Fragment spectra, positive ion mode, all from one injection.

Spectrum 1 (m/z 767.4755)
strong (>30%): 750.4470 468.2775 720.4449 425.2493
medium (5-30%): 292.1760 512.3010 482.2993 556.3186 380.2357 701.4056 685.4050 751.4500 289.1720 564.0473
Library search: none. No formula scored well. Losses from the precursor: NH3 to 750.4470. Elutes at 3.1 min.

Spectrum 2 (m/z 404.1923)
strong (>30%): 193.0477 [C10H9O4+] 133.0859 [C6H13O3+] 177.1130 [C8H17O4+] 387.1656 [C18H27O9+ (loss of NH3)]
medium (5-30%): 89.0611 [C4H9O2+] 237.0736 155.0976 194.0543 309.1868 175.0931 228.1169 243.1532 179.1271 [C8H19O4+] 395.2344
C18H30NO9+; most likely C18H26O9 as [M+NH4]+. No structure assigned. Likely class: Benzene and substituted derivatives. A better scan would help confirm this. Elutes at 3.2 min.
Candidates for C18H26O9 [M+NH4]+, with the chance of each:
- 0.10 O=C(O)c1ccccc1C(=O)OCCOCCOCCOCCOCCO (in silico)
- 0.90 something else

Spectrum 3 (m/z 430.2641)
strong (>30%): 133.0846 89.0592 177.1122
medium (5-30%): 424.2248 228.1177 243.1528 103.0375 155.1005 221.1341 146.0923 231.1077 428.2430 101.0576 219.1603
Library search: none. No formula scored well. Fragments with one fitting formula: 103.0375 C4H7O3+, 89.0592 C4H9O2+. Elutes at 3.3 min.

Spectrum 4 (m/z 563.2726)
strong (>30%): 133.0855 [C6H13O3+] 193.0497 [C10H9O4+] 89.0601 [C4H9O2+] 237.0726 [C12H13O5+]
medium (5-30%): 87.0436 [C4H7O2+] 221.1357 [C10H21O5+] 553.8226 177.1076 195.1244 [C8H19O5+] 178.1138 563.2759 135.0876 229.0567 [C6H13O9+] 123.1046
Ion formula probably C26H43O13+. This ion alone may not settle the call. Elutes at 3.6 min.

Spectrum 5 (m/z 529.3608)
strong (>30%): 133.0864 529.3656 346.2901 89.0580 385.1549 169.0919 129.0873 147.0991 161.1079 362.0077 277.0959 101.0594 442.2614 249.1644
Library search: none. No formula scored well. Fragments with one fitting formula: 89.0580 C4H9O2+. Elutes at 3.7 min.

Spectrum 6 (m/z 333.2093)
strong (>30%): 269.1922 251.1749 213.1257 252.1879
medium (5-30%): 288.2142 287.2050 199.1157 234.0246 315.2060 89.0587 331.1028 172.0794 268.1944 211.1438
Ion formula probably C20H29O4+. A better scan would help confirm this. Elutes at 3.7 min.

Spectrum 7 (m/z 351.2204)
strong (>30%): 333.2045 [C20H29O4+ (loss of H2O)]
medium (5-30%): 315.1919 [C20H27O3+ (loss of 2 H2O)] 334.2060 229.1552 161.0957 [C11H13O+] 349.1972 351.2159 [precursor] 111.1186 236.9957 217.1530 269.1869 [C19H25O+ (loss of CH6O4)] 291.1772 177.0474 335.1585
Ion formula probably C20H31O5+. A better scan would help confirm this. Elutes at 3.7 min.

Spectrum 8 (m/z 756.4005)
strong (>30%): 756.4013 [precursor] 193.0502 [C10H9O4+] 237.0763 [C12H13O5+]
medium (5-30%): 739.3756 [C34H59O17+ (loss of NH3)] 194.0510 133.0885 238.0838 721.2059 86.0998 181.1120 740.4398 101.0593 [C5H9O2+]
weak (<5%): 195.0588 281.0981 [C21H13O+]
Ion formula probably C34H62NO17+. A better scan would help confirm this. Elutes at 3.7 min.

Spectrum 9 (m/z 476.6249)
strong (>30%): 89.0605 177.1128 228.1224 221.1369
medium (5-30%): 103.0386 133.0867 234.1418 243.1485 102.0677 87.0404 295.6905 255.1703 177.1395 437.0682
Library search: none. No formula scored well. Fragments with one fitting formula: 103.0386 C4H7O3+, 89.0605 C4H9O2+. Elutes at 3.8 min.

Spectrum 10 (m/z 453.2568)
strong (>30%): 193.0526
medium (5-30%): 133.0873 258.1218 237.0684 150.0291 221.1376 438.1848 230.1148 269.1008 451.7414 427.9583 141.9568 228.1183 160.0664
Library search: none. No formula scored well. Elutes at 3.8 min.

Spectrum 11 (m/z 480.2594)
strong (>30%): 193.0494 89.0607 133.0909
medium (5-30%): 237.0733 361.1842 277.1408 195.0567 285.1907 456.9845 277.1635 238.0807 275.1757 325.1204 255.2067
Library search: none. No formula scored well. Fragments with one fitting formula: 89.0607 C4H9O2+. Elutes at 3.9 min.

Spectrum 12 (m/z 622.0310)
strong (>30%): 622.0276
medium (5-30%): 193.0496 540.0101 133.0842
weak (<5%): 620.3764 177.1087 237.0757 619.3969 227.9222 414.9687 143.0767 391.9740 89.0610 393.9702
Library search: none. No formula scored well. Fragments with one fitting formula: 89.0610 C4H9O2+. Elutes at 4.1 min.

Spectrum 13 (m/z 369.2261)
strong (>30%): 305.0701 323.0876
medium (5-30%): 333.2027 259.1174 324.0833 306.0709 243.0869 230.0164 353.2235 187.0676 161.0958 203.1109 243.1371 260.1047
Ion formula probably C20H33O6+. This ion alone may not settle the call. Some main peaks are unassigned, so the spectrum may be mixed. Elutes at 4.4 min.

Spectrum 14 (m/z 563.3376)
strong (>30%): 133.0859 [C6H13O3+] 228.1225 237.0743 193.0469
medium (5-30%): 239.1467 415.2800 560.3777 327.1280 [C8H19N6O8+] 369.1479 389.1979 539.6480 101.0648 212.1391 [C10H18N3O2+] 360.2231 [C15H30N5O5+]
Ion formula probably C24H47N6O9+. This spectrum alone may not be enough to confirm it. Elutes at 4.5 min.

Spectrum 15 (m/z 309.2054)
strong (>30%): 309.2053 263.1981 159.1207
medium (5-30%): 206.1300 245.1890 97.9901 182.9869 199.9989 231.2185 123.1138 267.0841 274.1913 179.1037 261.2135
Ion formula probably C18H29O4+. Elutes at 4.7 min.

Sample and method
Sample origin: Homo sapiens
MS platform: maXis
Preparation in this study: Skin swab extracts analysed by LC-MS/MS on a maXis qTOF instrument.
Material: skin swab extract
Study: skin swabs
